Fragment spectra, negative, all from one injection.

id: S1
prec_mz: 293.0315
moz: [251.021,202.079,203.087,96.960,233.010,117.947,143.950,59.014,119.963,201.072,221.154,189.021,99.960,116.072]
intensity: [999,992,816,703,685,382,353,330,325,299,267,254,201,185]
Neutral losses: C2H2O to 251.021, C2H4O2 to 233.010. Small ions: 59.014 C2H3O2-. No confident formula. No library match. RT 3.0 min. Collision energy 40.

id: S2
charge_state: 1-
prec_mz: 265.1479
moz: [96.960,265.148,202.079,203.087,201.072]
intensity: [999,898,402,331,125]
assignment: ["HO4S- (C12H24 lost)","C12H25O4S- (precursor)",null,null,null]
Likely Dodecyl sulfate, CCCCCCCCCCCCOS(=O)(=O)O or a close isomer (C12H26O4S, [M-H]-). Likely class: Organic sulfuric acids and derivatives. RT 3.0 min. Collision energy 40.
Structure candidates for C12H26O4S [M-H]-, most likely first: Dodecyl sulfate, CCCCCCCCCCCCOS(=O)(=O)O: 0.84; other: 0.16

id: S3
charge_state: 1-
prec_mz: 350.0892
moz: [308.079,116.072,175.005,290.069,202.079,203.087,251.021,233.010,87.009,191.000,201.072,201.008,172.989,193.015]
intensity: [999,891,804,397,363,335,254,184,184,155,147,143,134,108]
Neutral losses: C2H2O to 308.079, C2H4O2 to 290.069. Small ions: 116.072 C5H10NO2-, 87.009 C3H3O3-. No confident formula. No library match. RT 3.0 min. Collision energy 40.

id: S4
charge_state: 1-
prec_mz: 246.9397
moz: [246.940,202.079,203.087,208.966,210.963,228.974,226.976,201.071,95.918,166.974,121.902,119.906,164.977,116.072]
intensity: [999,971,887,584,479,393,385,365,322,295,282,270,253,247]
Likely inorganic or metal-containing ion. RT 3.0 min. Collision energy 40.

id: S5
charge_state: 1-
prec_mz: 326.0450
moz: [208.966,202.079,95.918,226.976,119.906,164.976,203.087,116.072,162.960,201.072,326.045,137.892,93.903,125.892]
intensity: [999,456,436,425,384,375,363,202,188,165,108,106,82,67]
Likely inorganic or metal-containing ion. RT 3.0 min. Collision energy 40.

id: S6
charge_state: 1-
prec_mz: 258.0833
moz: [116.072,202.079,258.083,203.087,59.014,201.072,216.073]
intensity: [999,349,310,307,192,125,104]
Neutral losses: C2H2O to 216.073. Small ions: 59.014 C2H3O2-. No confident formula. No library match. RT 3.0 min. Collision energy 40.

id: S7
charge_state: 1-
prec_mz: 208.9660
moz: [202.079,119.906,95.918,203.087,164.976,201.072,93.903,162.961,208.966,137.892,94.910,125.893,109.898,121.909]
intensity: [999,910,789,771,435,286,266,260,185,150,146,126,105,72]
Neutral losses: CO2 to 164.976, CH2O2 to 162.961. No confident formula. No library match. RT 3.0 min. Collision energy 40.

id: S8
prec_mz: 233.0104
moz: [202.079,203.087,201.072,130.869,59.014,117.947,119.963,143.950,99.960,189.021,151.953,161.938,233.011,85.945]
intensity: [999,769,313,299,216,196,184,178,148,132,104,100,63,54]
Neutral losses: CO2 to 189.021. No confident formula. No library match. RT 3.1 min. Collision energy 40.

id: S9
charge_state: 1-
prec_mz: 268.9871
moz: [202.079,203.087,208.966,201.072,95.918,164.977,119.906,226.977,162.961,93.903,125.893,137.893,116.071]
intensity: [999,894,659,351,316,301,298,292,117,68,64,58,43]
Neutral losses: C2H2O to 226.977, C2H4O2 to 208.966. No confident formula. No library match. RT 3.1 min. Collision energy 40.

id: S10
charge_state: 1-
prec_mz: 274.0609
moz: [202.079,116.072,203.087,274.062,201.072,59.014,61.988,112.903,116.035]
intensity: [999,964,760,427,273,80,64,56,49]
Small ions: 116.072 C5H10NO2-, 59.014 C2H3O2-. No confident formula. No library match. RT 3.1 min. Collision energy 40.

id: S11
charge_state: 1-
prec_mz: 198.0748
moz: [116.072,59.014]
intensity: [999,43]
assignment: ["C5H10NO2- (C2H3NaO2 lost)","C2H3O2- (C5H10NNaO2 lost)"]
C7H13NNaO4-; most likely C6H13NO2 as [M-H+HCOONa]-. No structure assigned. This ion alone may not settle the call. RT 3.1 min. Collision energy 40.

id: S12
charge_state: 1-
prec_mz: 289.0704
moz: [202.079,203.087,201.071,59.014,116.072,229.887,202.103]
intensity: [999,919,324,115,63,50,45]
Small ions: 116.072 C5H10NO2-, 59.014 C2H3O2-. No confident formula. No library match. RT 3.1 min. Collision energy 40.

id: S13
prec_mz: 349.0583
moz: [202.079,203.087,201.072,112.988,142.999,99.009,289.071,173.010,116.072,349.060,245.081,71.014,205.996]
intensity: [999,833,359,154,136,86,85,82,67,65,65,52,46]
Small ions: 142.999 C5H3O5-, 116.072 C5H10NO2-, 99.009 C4H3O3-, 71.014 C3H3O2-. No confident formula. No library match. RT 3.1 min. Collision energy 40.

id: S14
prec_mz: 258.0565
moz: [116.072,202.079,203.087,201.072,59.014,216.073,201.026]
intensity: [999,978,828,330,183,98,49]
Small ions: 116.072 C5H10NO2-, 59.014 C2H3O2-. No confident formula. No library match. The spectrum may be mixed. RT 3.1 min. Collision energy 40.

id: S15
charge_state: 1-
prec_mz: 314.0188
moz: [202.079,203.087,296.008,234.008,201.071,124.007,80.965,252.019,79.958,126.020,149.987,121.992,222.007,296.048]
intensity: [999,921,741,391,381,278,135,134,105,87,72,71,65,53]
Likely calcium adduct ion: CaC10H12NO8-. RT 3.1 min. Collision energy 40.

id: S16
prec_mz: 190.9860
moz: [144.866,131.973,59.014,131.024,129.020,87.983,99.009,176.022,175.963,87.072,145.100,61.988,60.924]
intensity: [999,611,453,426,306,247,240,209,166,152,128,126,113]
Likely inorganic or metal-containing ion. RT 3.1 min. Collision energy 40.

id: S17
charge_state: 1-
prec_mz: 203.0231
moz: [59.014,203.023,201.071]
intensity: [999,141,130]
Small ions: 59.014 C2H3O2-. Tentative formulas, best first: C4H11O7S- (score 0.29, explains 42%); C6H8N2O4P- (score 0.08, explains 42%). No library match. RT 3.2 min. Collision energy 40.

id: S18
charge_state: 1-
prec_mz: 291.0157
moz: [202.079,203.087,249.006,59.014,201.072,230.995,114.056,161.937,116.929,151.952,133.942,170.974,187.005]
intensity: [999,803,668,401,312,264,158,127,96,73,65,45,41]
Neutral losses: C2H2O to 249.006, C2H4O2 to 230.995. Small ions: 114.056 C5H8NO2-, 59.014 C2H3O2-. No confident formula. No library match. RT 3.2 min. Collision energy 40.

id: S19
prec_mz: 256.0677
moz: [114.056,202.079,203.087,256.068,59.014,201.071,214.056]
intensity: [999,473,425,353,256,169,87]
Small ions: 59.014 C2H3O2-. No confident formula. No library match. RT 3.2 min. Collision energy 40.

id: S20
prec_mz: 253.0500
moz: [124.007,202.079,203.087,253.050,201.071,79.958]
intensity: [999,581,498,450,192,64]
[M-H]- of C7H14N2O6S; a weak lead is Glutaurine, NC(CCC(=O)NCCS(=O)(=O)O)C(=O)O or something close to it. RT 3.2 min. Collision energy 40.

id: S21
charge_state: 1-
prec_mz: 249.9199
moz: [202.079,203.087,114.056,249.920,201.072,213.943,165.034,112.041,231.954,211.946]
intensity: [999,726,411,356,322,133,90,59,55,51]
Neutral losses: HCl to 213.943. No confident formula. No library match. RT 3.2 min. Collision energy 40.

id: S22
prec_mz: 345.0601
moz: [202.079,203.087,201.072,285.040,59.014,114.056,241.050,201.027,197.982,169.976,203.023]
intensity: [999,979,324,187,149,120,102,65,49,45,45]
Neutral losses: C2H4O2 to 285.040. Small ions: 114.056 C5H8NO2-, 59.014 C2H3O2-. No confident formula. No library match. RT 3.2 min. Collision energy 40.

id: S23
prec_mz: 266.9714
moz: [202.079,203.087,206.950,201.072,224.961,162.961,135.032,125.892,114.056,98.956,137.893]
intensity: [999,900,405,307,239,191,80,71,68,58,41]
Neutral losses: C2H2O to 224.961, C2H4O2 to 206.950. No confident formula. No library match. RT 3.2 min. Collision energy 40.

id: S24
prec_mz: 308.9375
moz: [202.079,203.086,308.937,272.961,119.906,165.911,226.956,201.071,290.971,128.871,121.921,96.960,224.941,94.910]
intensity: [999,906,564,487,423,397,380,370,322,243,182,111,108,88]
Likely inorganic or metal-containing ion. RT 3.3 min. Collision energy 40.

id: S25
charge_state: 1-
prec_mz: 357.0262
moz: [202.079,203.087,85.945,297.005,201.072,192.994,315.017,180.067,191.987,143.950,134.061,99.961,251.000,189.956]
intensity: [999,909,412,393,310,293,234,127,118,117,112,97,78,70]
Neutral losses: C2H2O to 315.017, C2H4O2 to 297.005. No confident formula. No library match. RT 3.3 min. Collision energy 40.

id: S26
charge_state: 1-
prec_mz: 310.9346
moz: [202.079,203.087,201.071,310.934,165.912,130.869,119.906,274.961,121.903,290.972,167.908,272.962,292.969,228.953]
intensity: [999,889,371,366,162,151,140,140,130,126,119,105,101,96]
Likely inorganic or metal-containing ion. RT 3.3 min. Collision energy 40.

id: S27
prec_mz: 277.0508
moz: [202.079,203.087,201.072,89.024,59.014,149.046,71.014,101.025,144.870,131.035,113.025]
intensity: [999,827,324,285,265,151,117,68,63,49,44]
Small ions: 149.046 C5H9O5-, 101.025 C4H5O3-, 89.024 C3H5O3-, 71.014 C3H3O2-, 59.014 C2H3O2-. No confident formula. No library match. RT 3.4 min. Collision energy 40.

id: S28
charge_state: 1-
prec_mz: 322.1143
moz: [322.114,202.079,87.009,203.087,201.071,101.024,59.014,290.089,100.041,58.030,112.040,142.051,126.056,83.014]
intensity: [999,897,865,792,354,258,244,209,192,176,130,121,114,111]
assignment: ["C12H20NO9- (precursor)",null,"C3H3O3-",null,null,"C4H5O3-","C2H3O2-","C11H16NO8- (CH4O lost)","C4H6NO2-","C2H4NO-","C5H6NO2-","C6H8NO3- (C6H12O6 lost)","C6H8NO2- (C6H12O7 lost)","C4H3O2-"]
C12H20NO9-; most likely C12H21NO9 as [M-H]-. No structure assigned. RT 3.5 min. Collision energy 40.
Structure candidates for C12H21NO9 [M-H]-, most likely first: COC1(C(=O)O)CC(O)C(NC(C)=O)C(C(O)C(O)CO)O1: 0.23; COC(=O)C1(O)CC(O)C(NC(C)=O)C(C(O)C(O)CO)O1: 0.06; COC(CO)C(O)C1OC(O)(C(=O)O)CC(O)C1NC(C)=O: 0.04; COC(C(O)CO)C1OC(O)(C(=O)O)CC(O)C1NC(C)=O: 0.04; other: 0.63

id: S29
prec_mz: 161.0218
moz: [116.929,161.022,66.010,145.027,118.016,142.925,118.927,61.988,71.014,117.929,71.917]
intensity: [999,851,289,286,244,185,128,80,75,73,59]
Small ions: 71.014 C3H3O2-. No confident formula. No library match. The spectrum may be mixed. RT 3.5 min. Collision energy 40.

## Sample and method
MS platform: Thermo Orbitrap Exploris 120
Preparation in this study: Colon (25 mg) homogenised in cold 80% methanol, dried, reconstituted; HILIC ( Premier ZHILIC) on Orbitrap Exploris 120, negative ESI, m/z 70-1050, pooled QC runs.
This injection: run type: pooled QC; material: Colon; chromatography: HILIC; Premier ZHILIC column (2.1 × 100 mm, 1.7 μm)
Project: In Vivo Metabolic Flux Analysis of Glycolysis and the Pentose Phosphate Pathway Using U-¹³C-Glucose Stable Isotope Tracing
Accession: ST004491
